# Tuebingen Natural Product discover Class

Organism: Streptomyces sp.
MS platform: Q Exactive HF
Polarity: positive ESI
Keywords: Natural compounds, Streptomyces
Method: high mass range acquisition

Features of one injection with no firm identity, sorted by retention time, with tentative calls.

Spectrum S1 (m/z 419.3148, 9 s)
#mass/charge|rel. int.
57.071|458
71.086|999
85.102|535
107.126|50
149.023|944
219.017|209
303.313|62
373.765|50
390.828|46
Ion C26H43O4+, likely [M+H]+ of C26H42O4; structure open.
Fragment ions: 57.071 C4H9+; 71.086 C5H11+; 85.102 C6H13+; 149.023 C8H5O3+
Possible structures for C26H42O4 [M+H]+ (probability): Diisononyl phthalate, CC(C)CCCCCCOC(=O)c1ccccc1C(=O)OCCCCCCC(C)C: 30%; Bis(3,5,5-trimethylhexyl) phthalate, CC(CCOC(=O)c1ccccc1C(=O)OCCC(C)CC(C)(C)C)CC(C)(C)C: 5%; bis(2,4-dimethylheptyl) benzene-1,2-dicarboxylate, CCCC(C)CC(C)COC(=O)c1ccccc1C(=O)OCC(C)CC(C)CCC: 3%; other: 62%

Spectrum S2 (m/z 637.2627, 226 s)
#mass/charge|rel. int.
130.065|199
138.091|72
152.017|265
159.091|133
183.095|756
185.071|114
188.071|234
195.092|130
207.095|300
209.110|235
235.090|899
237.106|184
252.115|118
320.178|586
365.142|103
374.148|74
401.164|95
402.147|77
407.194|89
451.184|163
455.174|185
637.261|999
Small ions: 159.091 C10H11N2+, 138.091 C8H12NO+, 130.065 C9H8N+. Possible markers: 130.065 (indole methylene).

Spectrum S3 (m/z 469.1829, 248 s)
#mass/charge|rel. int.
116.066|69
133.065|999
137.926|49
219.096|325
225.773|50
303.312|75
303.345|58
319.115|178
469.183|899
Best ion formula, uncertain: C24H30NaO8+.
Fragment ions: 133.065 C9H9O+; 469.183 C24H30NaO8+ precursor

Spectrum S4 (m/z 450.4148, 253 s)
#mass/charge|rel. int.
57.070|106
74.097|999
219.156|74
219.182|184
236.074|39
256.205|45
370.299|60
Small ions: 74.097 C4H12N+, 57.070 C4H9+.

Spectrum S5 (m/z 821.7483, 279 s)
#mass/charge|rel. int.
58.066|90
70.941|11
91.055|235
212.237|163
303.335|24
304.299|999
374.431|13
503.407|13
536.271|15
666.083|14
Small ions: 91.055 C7H7+, 58.066 C3H8N+. Possible markers: 91.055 (benzyl or tropylium).

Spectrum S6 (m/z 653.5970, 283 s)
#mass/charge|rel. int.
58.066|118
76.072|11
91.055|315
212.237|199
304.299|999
Ranked ion formulas (unconfirmed): C43H77N2O2+ 0.75. If right, neutral C43H76N2O2, [M+H]+. Assuming C43H77N2O2+: main product ions: 304.299 C21H38N+, 212.237 C14H30N+, 91.055 C7H7+, 58.066 C3H8N+.

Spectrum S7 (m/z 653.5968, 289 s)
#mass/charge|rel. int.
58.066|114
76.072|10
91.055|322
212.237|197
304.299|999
Ranked ion formulas (unconfirmed): C43H77N2O2+ 0.63. If right, neutral C43H76N2O2, [M+H]+. Assuming C43H77N2O2+: main product ions: 304.299 C21H38N+, 212.237 C14H30N+, 91.055 C7H7+, 58.066 C3H8N+.

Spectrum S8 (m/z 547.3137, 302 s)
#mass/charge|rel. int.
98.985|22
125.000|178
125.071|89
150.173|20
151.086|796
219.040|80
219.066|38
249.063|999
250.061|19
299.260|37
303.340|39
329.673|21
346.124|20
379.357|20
Small ions: 151.086 C8H11N2O+, 125.071 C6H9N2O+.

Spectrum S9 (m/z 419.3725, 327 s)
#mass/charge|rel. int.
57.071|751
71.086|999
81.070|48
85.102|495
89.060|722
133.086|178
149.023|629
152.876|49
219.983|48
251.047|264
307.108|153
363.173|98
Best ion formula, uncertain: C24H51O5+.
Fragment ions: 57.071 C4H9+; 71.086 C5H11+; 81.070 C6H9+; 85.102 C6H13+
Possible structures for C24H50O5 [M+H]+ (probability): 2-[2-[2-(2-hexadecoxyethoxy)ethoxy]ethoxy]ethanol, CCCCCCCCCCCCCCCCOCCOCCOCCOCCO: 49%; other: 51%

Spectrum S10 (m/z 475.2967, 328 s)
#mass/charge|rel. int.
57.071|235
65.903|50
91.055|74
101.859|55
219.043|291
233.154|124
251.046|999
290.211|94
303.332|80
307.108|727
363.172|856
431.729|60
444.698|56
[M+H]+ of C28H43O4P; best candidate, uncertain: bis(2,4-ditert-butylphenyl) hydrogen phosphate, CC(C)(C)c1ccc(OP(=O)(O)Oc2ccc(C(C)(C)C)cc2C(C)(C)C)c(C(C)(C)C)c1.
Fragment ions: 57.071 C4H9+; 91.055 C7H7+; 251.046 C12H12O4P+; 363.172 C20H28O4P+
Possible structures for C28H43O4P [M+H]+ (probability): bis(2,4-ditert-butylphenyl) hydrogen phosphate, CC(C)(C)c1ccc(OP(=O)(O)Oc2ccc(C(C)(C)C)cc2C(C)(C)C)c(C(C)(C)C)c1: 55%; other: 45%

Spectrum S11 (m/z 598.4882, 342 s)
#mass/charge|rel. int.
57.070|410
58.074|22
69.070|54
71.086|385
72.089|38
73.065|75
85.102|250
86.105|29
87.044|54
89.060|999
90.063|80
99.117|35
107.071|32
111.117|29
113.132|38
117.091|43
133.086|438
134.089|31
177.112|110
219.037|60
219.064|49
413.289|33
[M+NH4]+ of C31H64O9; a weak lead is CCCCCCCCCCCCCCCOCCOCCOCCOCCOCCOCCOCCOCCO or something close to it.
Fragment ions: 57.070 C4H9+; 69.070 C5H9+; 71.086 C5H11+; 73.065 C4H9O+; 85.102 C6H13+; 87.044 C4H7O2+; 117.091 C6H13O2+
Possible structures for C31H64O9 [M+NH4]+ (probability): CCCCCCCCCCCCCCCOCCOCCOCCOCCOCCOCCOCCOCCO: 63%; other: 37%

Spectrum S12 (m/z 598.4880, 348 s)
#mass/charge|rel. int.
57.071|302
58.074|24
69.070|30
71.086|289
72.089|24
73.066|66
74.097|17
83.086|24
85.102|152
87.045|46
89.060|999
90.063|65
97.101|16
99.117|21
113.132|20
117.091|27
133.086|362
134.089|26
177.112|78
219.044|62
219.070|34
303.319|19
[M+NH4]+ of C31H64O9; a weak lead is CCCCCCCCCCCCCCCOCCOCCOCCOCCOCCOCCOCCOCCO or something close to it.
Fragment ions: 57.071 C4H9+; 71.086 C5H11+; 73.066 C4H9O+; 85.102 C6H13+; 87.045 C4H7O2+
Possible structures for C31H64O9 [M+NH4]+ (probability): CCCCCCCCCCCCCCCOCCOCCOCCOCCOCCOCCOCCOCCO: 63%; other: 37%

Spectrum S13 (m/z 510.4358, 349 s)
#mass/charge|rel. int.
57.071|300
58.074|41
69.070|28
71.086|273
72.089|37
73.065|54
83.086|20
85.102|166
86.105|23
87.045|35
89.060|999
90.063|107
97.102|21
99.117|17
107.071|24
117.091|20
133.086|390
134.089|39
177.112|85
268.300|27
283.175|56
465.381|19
[M+NH4]+ of C27H56O7; a weak lead is CCCCCCCCCCCCCCCOCCOCCOCCOCCOCCOCCO or something close to it. Class: Organooxygen compounds.
Fragment ions: 57.071 C4H9+; 71.086 C5H11+; 73.065 C4H9O+; 85.102 C6H13+; 283.175 C12H27O7+
Possible structures for C27H56O7 [M+NH4]+ (probability): CCCCCCCCCCCCCCCOCCOCCOCCOCCOCCOCCO: 64%; other: 36%

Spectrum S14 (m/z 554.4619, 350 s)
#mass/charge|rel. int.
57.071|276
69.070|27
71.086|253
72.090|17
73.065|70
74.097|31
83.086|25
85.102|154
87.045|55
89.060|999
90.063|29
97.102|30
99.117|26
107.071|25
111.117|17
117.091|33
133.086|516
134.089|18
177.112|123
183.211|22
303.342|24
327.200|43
[M+NH4]+ of C29H60O8; a weak lead is CCCCCCCCCCCCCCCOCCOCCOCCOCCOCCOCCOCCO or something close to it.
Fragment ions: 57.071 C4H9+; 71.086 C5H11+; 73.065 C4H9O+; 85.102 C6H13+; 87.045 C4H7O2+
Possible structures for C29H60O8 [M+NH4]+ (probability): CCCCCCCCCCCCCCCOCCOCCOCCOCCOCCOCCOCCO: 64%; other: 36%

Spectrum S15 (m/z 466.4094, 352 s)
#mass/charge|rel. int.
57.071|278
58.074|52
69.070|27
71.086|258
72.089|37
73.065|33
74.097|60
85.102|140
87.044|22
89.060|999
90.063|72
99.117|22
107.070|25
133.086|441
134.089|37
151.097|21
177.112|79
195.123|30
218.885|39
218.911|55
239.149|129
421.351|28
[M+NH4]+ of C25H52O6; a weak lead is CCCCCCCCCCCCCCCOCCOCCOCCOCCOCCO or something close to it.
Fragment ions: 57.071 C4H9+; 71.086 C5H11+; 85.102 C6H13+; 239.149 C10H23O6+
Possible structures for C25H52O6 [M+NH4]+ (probability): CCCCCCCCCCCCCCCOCCOCCOCCOCCOCCO: 55%; other: 45%

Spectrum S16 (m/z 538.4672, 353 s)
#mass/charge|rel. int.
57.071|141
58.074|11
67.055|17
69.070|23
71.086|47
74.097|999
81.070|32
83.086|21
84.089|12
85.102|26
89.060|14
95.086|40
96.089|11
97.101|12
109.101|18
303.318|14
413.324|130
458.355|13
Best ion formula, uncertain: C29H64NO7+. A better scan would help confirm this.
Fragment ions: 57.071 C4H9+; 71.086 C5H11+; 95.086 C7H11+

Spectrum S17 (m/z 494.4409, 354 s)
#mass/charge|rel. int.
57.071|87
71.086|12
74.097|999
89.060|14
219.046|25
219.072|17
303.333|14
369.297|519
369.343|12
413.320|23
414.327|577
Best ion formula, uncertain: C27H60NO6+. A better scan would help confirm this. Some main peaks are unassigned, so the spectrum may be mixed.

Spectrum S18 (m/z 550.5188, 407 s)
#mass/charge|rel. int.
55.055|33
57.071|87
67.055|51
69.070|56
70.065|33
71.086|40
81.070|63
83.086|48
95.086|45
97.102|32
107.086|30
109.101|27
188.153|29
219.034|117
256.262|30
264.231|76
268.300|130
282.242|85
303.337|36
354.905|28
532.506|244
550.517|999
Best ion formula, uncertain: C35H68NO3+.
Fragment ions: 55.055 C4H7+; 57.071 C4H9+; 67.055 C5H7+; 69.070 C5H9+; 70.065 C4H8N+; 71.086 C5H11+; 81.070 C6H9+; 83.086 C6H11+; 95.086 C7H11+; 97.102 C7H13+; 107.086 C8H11+; 109.101 C8H13+; 268.300 C18H38N+; 550.517 C35H68NO3+ precursor

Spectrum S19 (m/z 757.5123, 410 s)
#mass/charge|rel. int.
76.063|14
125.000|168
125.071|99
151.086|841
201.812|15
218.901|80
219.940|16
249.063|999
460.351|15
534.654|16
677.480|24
Small ions: 151.086 C8H11N2O+, 125.071 C6H9N2O+. Ranked ion formulas (unconfirmed): C40H74N2O9P+ 0.19.

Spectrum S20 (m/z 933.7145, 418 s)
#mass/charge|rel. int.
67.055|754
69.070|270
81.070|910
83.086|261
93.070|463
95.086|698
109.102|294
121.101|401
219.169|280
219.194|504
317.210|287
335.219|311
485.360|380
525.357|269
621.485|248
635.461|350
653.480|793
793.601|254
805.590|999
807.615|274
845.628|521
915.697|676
Best ion formula, uncertain: C57H98NaO8+. This spectrum alone may not be enough to confirm it.
Fragment ions: 67.055 C5H7+; 69.070 C5H9+; 81.070 C6H9+; 83.086 C6H11+; 93.070 C7H9+; 95.086 C7H11+; 109.102 C8H13+; 121.101 C9H13+; 335.219 C18H32NaO4+; 485.360 C29H50NaO4+; 621.485 C39H66NaO4+; 793.601 C50H81O7+; 807.615 C51H83O7+; 845.628 C52H86NaO7+ (C5H12O lost)

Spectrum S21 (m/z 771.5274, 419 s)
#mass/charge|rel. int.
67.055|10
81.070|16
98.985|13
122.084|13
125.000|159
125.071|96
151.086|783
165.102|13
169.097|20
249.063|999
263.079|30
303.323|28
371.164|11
Small ions: 151.086 C8H11N2O+, 125.071 C6H9N2O+.

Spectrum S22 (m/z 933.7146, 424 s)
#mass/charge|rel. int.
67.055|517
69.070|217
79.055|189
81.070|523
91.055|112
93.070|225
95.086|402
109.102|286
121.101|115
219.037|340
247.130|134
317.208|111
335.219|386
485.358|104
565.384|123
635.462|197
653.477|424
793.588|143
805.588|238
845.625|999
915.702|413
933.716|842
Best ion formula, uncertain: C57H98NaO8+.
Fragment ions: 67.055 C5H7+; 69.070 C5H9+; 79.055 C6H7+; 81.070 C6H9+; 91.055 C7H7+; 93.070 C7H9+; 95.086 C7H11+; 109.102 C8H13+; 121.101 C9H13+; 247.130 C13H20NaO3+; 317.208 C18H30NaO3+; 845.625 C52H86NaO7+ (C5H12O lost); 933.716 C57H98NaO8+ precursor
